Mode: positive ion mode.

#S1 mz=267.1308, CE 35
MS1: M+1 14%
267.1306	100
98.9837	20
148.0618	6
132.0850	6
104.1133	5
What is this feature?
Ion formula probably C11H20N2NaO4+. A better scan would help confirm this. Eluted at 182 s.
Peak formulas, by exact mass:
  148.0618 C8H8N2O+•
  267.1306 C11H20N2NaO4+ (precursor)

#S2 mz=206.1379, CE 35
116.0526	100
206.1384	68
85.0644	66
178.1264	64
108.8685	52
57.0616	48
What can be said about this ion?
Ion formula probably C9H20NO4+. Eluted at 176 s.

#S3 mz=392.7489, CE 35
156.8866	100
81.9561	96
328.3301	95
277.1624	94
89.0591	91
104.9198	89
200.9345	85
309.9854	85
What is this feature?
Likely inorganic or metal-containing ion. The spectrum may be mixed. Eluted at 178 s.

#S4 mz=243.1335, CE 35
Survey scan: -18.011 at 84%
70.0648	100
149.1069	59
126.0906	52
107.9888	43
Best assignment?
Ion formula probably C11H19N2O4+. Eluted at 177 s.
Peak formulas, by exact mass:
  70.0648 C4H8N+ (loss of C7H11NO4)
  126.0906 C7H12NO+ (loss of C4H7NO3)
  149.1069 C9H13N2+ (loss of C2H6O4)

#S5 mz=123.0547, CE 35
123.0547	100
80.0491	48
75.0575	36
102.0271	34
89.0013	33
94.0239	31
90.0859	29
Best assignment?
The ion is C6H7N2O+. A better scan would help confirm this. Eluted at 173 s.

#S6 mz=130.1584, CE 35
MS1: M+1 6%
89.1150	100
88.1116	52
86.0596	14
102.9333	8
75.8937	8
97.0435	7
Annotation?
The ion is C8H20N+. Some main peaks are unassigned, so the spectrum may be mixed. Eluted at 176 s.

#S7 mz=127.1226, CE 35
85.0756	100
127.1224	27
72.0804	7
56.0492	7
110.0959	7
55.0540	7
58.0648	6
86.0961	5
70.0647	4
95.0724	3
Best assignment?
[M+H]+ of C7H14N2; best candidate, uncertain: N,N'-Diisopropylcarbodiimide, CC(C)N=C=NC(C)C. The spectrum may be mixed. Eluted at 179 s.
Ranked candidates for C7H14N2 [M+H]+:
  N,N'-Diisopropylcarbodiimide, CC(C)N=C=NC(C)C (56%)
  5-methyl-3-propan-2-yl-2,3-dihydro-1H-pyrazole, CC1=CC(C(C)C)NN1 (7%)
  5-methylhexane-2,3-diimine, CC(=N)C(=N)CC(C)C (4%)
  not listed (33%)
Peak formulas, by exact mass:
  55.0540 C4H7+ (loss of C3H8N2)
  56.0492 C3H6N+ (loss of C4H9N)
  58.0648 C3H8N+ (loss of C4H7N)
  70.0647 C4H8N+ (loss of C3H7N)
  72.0804 C4H10N+ (loss of C3H5N)
  85.0756 C4H9N2+ (loss of C3H6)
  86.0961 C5H12N+ (loss of C2H3N)
  110.0959 C7H12N+ (loss of NH3)
  127.1224 C7H15N2+ (precursor)

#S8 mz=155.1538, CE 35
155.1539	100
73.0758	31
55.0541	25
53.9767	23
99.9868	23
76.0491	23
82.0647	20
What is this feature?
Ion formula probably C9H19N2+. The spectrum may be mixed. Eluted at 172 s.
Peak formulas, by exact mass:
  55.0541 C4H7+ (loss of C5H12N2)
  73.0758 C3H9N2+ (loss of C6H10)
  82.0647 C5H8N+ (loss of C4H11N)
  155.1539 C9H19N2+ (precursor)

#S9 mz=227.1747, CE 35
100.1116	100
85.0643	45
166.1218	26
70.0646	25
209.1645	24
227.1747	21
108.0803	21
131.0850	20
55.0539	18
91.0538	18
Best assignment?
Ion formula probably C12H23N2O2+. The spectrum may be mixed. Eluted at 173 s.
Peak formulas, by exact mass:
  55.0539 C4H7+ (loss of C8H16N2O2)
  70.0646 C4H8N+ (loss of C8H15NO2)
  85.0643 C5H9O+ (loss of C7H14N2O)
  91.0538 C7H7+ (loss of C5H16N2O2)
  100.1116 C6H14N+ (loss of C6H9NO2)
  108.0803 C7H10N+ (loss of C5H13NO2)
  131.0850 C10H11+ (loss of C2H12N2O2)
  166.1218 C10H16NO+ (loss of C2H7NO)
  209.1645 C12H21N2O+ (loss of H2O)
  227.1747 C12H23N2O2+ (precursor)

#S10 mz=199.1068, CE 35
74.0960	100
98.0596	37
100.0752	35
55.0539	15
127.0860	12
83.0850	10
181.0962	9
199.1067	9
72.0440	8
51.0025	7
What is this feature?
Likely formula C9H14N2O3 ([M+H]+, ion C9H15N2O3+). The spectrum may be mixed. Eluted at 177 s.
Peak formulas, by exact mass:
  55.0539 C4H7+ (loss of C5H8N2O3)
  72.0440 C3H6NO+ (loss of C6H9NO2)
  74.0960 C4H12N+ (loss of C5H3NO3)
  83.0850 C6H11+ (loss of C3H4N2O3)
  98.0596 C5H8NO+ (loss of C4H7NO2)
  100.0752 C5H10NO+ (loss of C4H5NO2)
  127.0860 C6H11N2O+ (loss of C3H4O2)
  181.0962 C9H13N2O2+ (loss of H2O)
  199.1067 C9H15N2O3+ (precursor)

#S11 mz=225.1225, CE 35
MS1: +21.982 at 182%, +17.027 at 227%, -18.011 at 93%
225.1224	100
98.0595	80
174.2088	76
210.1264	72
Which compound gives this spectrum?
Ion formula probably C11H17N2O3+. Eluted at 170 s.

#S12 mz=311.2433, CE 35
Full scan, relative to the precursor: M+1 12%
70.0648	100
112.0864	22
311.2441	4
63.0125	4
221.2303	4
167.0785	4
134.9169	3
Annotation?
Ion formula probably C16H31N4O2+. This ion alone may not settle the call. Eluted at 183 s.
Peak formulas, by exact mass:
  70.0648 C4H8N+
  112.0864 C5H10N3+ (loss of C11H21NO2)
  311.2441 C16H31N4O2+ (precursor)

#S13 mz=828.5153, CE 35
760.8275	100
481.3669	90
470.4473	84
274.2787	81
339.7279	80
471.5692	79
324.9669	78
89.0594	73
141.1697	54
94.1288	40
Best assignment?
Ion formula probably C36H78NO19+. A better scan would help confirm this. Eluted at 173 s.

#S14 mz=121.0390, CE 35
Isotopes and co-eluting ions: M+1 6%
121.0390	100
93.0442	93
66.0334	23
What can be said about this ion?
Likely formula C6H4N2O ([M+H]+, ion C6H5N2O+). Eluted at 174 s.
Peak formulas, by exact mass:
  66.0334 C4H4N+ (loss of C2HNO)
  93.0442 C5H5N2+ (loss of CO)
  121.0390 C6H5N2O+ (precursor)

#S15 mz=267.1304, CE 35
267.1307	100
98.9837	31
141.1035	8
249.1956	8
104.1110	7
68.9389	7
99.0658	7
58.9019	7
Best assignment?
Ion formula probably C11H20N2NaO4+. A better scan would help confirm this. Eluted at 175 s.

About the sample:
Organism or sample type: Homo sapiens
MS platform: Obitrap ID-X Tribrid
Decomposition stage: Skeletonised
Material: tibial bone
Clinical group: deceased body donor
Time: 219 days post-mortem
Method: HILIC, positive ESI, metabolomics
Dataset: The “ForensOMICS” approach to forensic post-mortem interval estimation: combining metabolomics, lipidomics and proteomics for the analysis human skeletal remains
